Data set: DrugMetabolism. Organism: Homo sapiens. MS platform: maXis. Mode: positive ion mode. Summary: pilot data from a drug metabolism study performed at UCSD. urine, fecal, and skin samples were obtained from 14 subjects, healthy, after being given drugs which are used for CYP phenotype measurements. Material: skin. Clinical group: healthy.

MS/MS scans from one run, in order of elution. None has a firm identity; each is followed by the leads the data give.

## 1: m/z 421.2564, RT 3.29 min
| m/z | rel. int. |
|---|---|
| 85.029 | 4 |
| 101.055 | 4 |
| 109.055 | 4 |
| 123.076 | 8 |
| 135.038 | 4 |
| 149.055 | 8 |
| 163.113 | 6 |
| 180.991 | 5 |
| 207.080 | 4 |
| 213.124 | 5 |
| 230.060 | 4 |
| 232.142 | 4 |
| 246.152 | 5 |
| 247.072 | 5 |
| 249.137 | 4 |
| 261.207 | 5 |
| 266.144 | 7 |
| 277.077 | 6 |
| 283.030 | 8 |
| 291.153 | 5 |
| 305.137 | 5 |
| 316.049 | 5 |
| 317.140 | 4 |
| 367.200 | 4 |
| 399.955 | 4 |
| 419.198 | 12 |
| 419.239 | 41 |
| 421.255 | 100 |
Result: Low-mass fragments fit 85.029 C4H5O2+.

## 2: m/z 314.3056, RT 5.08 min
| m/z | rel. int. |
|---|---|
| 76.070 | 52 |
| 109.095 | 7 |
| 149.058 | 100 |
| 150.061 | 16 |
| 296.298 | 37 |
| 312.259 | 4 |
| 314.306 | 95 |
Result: Tentative composition C19H40NO2+. Some main peaks are unassigned, so the spectrum may be mixed.

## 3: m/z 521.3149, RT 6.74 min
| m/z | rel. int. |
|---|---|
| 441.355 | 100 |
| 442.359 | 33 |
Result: Formula candidates: C26H51O6P2+ 0.19.
